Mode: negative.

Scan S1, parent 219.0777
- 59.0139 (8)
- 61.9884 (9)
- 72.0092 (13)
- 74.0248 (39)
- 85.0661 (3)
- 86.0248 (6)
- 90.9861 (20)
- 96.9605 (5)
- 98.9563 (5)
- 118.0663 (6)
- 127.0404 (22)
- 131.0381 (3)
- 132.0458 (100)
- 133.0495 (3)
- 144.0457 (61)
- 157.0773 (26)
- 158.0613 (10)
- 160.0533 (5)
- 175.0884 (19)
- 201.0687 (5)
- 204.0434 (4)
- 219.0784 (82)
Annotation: Tentatively Oxindolylalanine, NC(CC1C(=O)Nc2ccccc21)C(=O)O (C11H12N2O3, [M-H]-). (p = 0.56). Energy setting: 27.5.
Peak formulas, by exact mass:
219.0784 precursor
175.0884 C10H11N2O-
158.0613 C10H8NO-
157.0773 C10H9N2-
144.0457 C9H6NO-
132.0458 C8H6NO-
127.0404 C6H7O3-
118.0663 C8H8N-
86.0248 C3H4NO2-
74.0248 C2H4NO2-
72.0092 C2H2NO2-
59.0139 C2H3O2-
Candidates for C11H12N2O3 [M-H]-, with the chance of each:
Oxindolylalanine, NC(CC1C(=O)Nc2ccccc21)C(=O)O (0.56)
2-amino-3-(3-hydroxyindol-3-yl)propanoic acid, NC(CC1(O)C=Nc2ccccc21)C(=O)O (0.04)
O=C(O)C1CC2c3ccccc3NOC2N1 (0.03)
none of these (0.37)

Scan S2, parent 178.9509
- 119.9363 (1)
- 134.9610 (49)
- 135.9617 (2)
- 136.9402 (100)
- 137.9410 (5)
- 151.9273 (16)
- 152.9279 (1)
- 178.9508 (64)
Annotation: Reads as inorganic or metal-containing ion. (p = 0.80). Energy setting: 27.5.

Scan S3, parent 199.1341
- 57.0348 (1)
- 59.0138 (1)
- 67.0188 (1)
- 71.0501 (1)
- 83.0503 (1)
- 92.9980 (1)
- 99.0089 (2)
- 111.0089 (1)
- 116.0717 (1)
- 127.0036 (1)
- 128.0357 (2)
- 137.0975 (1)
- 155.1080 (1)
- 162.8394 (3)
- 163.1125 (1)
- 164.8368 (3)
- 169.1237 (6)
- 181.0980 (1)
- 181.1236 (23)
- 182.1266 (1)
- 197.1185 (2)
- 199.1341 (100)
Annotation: Tentatively the lipid FA 11:1;O (C11H20O3, [M-H]-). (p = 0.57). Energy setting: 27.5.
Peak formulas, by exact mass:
199.1341 precursor
181.1236 C11H17O2-
169.1237 C10H17O2-
155.1080 C9H15O2-
99.0089 C4H3O3-
59.0138 C2H3O2-

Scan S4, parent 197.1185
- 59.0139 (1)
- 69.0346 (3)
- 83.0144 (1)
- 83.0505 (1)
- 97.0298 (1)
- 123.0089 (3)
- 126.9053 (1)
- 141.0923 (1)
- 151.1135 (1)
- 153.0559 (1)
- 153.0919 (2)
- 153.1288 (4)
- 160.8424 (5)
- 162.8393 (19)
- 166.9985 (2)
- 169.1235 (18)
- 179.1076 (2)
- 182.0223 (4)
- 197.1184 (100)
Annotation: Composition C11H17O3-; not identified further. Energy setting: 27.5.

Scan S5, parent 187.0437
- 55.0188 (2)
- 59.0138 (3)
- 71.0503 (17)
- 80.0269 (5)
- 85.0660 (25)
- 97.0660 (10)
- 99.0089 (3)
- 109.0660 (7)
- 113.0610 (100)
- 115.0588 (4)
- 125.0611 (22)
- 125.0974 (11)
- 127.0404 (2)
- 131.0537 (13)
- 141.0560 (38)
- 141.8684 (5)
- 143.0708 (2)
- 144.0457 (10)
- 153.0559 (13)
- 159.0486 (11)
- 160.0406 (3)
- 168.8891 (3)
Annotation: Likely formula C8H12O3S ([M-H]-, ion C8H11O3S-). (p = 0.81). Energy setting: 27.5.
Peak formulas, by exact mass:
159.0486 C7H11O2S-
153.0559 C8H9O3-
141.0560 C7H9O3-
131.0537 C6H11OS-
125.0611 C7H9O2-
115.0588 C6H11S-
113.0610 C6H9O2-
109.0660 C7H9O-
97.0660 C6H9O-
85.0660 C5H9O-
71.0503 C4H7O-
Candidates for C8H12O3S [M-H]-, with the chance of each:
[2-(3-sulfanylpropanoyl)cyclobutyl] formate, O=COC1CCC1C(=O)CCS (0.14)
2-(3-sulfanylpropanoyl)cyclobutane-1-carboxylic acid, O=C(O)C1CCC1C(=O)CCS (0.04)
none of these (0.82)

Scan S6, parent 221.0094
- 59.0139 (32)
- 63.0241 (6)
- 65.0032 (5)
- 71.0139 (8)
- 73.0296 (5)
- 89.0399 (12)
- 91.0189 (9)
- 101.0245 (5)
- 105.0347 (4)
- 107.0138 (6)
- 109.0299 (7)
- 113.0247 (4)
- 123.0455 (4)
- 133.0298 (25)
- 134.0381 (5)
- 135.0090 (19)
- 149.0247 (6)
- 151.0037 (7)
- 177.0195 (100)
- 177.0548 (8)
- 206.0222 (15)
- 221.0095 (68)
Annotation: Tentatively O=C(O)c1cc(=O)c2c(O)cc(O)cc2o1 or a related isomer (C10H6O6, [M-H]-). (p = 0.50). Energy setting: 27.5.
Peak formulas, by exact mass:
221.0095 precursor
177.0195 C9H5O4-
149.0247 C8H5O3-
133.0298 C8H5O2-
89.0399 C7H5-
65.0032 C4HO-
Candidates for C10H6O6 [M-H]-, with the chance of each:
O=C(O)c1cc(=O)c2c(O)cc(O)cc2o1 (0.34)
none of these (0.66)

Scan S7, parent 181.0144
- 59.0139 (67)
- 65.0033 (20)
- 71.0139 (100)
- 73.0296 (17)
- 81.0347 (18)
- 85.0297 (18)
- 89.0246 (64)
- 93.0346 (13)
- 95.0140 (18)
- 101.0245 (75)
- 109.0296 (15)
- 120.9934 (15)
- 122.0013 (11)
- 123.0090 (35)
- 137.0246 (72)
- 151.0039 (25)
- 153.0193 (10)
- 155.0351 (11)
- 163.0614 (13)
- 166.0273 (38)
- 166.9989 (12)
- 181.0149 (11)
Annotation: Composition C8H5O5-; not identified further. Energy setting: 27.5.

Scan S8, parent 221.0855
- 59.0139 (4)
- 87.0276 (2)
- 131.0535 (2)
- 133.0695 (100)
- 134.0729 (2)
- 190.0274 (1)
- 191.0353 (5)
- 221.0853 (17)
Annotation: Candidate ion formulas, none certain: C9H17O4S- (74% of fragment height). Energy setting: 27.5.

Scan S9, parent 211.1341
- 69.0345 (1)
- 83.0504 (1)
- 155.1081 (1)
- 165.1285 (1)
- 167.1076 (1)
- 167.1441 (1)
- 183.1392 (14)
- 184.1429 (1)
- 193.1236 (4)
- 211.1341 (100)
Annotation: Likely the lipid FA 12:2;O (C12H20O3, [M-H]-). (p = 0.77). Energy setting: 27.5.
Peak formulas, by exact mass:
211.1341 precursor
193.1236 C12H17O2-
183.1392 C11H19O2-
167.1441 C11H19O-
167.1076 C10H15O2-
83.0504 C5H7O-
69.0345 C4H5O-

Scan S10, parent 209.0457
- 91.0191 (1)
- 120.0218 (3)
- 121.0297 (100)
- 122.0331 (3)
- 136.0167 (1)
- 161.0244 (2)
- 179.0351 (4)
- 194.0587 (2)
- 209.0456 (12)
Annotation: Tentatively 4-[(2-hydroxyethoxy)carbonyl]benzoic acid, O=C(O)c1ccc(C(=O)OCCO)cc1 (C10H10O5, [M-H]-). Likely class: Benzene and substituted derivatives. (p = 0.51). Energy setting: 27.5.
Peak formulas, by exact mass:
209.0456 precursor
121.0297 C7H5O2-
Candidates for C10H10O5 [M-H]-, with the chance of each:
4-[(2-hydroxyethoxy)carbonyl]benzoic acid, O=C(O)c1ccc(C(=O)OCCO)cc1 (0.51)
none of these (0.49)

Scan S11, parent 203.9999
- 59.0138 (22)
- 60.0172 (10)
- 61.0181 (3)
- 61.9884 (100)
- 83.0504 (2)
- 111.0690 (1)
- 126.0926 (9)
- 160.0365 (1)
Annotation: Unknown. Energy setting: 27.5.

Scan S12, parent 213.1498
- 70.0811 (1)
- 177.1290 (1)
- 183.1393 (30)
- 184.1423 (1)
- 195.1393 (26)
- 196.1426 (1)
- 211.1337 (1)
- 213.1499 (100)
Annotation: Likely formula C12H22O3 ([M-H]-, ion C12H21O3-). (p = 1.00). Energy setting: 27.5.
Peak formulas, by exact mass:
213.1499 precursor
195.1393 C12H19O2-
183.1393 C11H19O2-

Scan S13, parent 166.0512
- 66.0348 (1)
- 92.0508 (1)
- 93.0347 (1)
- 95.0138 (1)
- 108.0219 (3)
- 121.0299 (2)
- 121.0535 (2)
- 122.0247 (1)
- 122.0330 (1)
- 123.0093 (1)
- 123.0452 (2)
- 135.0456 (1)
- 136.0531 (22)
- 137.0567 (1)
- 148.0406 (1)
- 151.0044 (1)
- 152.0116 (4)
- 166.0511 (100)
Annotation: Likely formula C8H9NO3 ([M-H]-, ion C8H8NO3-). Energy setting: 27.5.

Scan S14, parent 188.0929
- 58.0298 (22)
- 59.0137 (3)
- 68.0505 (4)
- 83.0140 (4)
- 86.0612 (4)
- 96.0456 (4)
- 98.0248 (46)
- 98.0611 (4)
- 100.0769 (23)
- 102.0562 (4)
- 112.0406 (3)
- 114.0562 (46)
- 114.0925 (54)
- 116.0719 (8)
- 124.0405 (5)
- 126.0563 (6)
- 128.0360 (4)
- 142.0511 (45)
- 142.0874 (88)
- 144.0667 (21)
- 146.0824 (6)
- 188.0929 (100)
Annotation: Tentative composition C8H14NO4-. This spectrum alone may not be enough to confirm it. (p = 0.84). Energy setting: 27.5.
Peak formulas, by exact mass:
188.0929 precursor
146.0824 C6H12NO3-
144.0667 C6H10NO3-
142.0874 C7H12NO2-
142.0511 C6H8NO3-
128.0360 C5H6NO3-
126.0563 C6H8NO2-
124.0405 C6H6NO2-
116.0719 C5H10NO2-
114.0925 C6H12NO-
114.0562 C5H8NO2-
102.0562 C4H8NO2-
100.0769 C5H10NO-
98.0611 C5H8NO-
98.0248 C4H4NO2-
96.0456 C5H6NO-
86.0612 C4H8NO-
83.0140 C4H3O2-
68.0505 C4H6N-
58.0298 C2H4NO-

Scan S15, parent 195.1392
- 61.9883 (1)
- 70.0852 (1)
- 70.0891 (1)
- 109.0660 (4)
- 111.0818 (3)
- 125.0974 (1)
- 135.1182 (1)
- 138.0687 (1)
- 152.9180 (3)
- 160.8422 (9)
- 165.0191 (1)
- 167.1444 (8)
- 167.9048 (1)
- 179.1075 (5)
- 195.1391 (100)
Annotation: Composition C12H19O2-; not identified further. (p = 0.99). Energy setting: 27.5.
Peak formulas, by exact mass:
195.1391 precursor
179.1075 C11H15O2-
167.1444 C11H19O-
138.0687 C8H10O2-•
135.1182 C10H15-
125.0974 C8H13O-
111.0818 C7H11O-
109.0660 C7H9O-

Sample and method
Source given for the study: Juncus setchuensis
Instrument: Q Exactive
Study: Reference metabolome of Juncus setchuensis, several tissues, redundant spectra removed
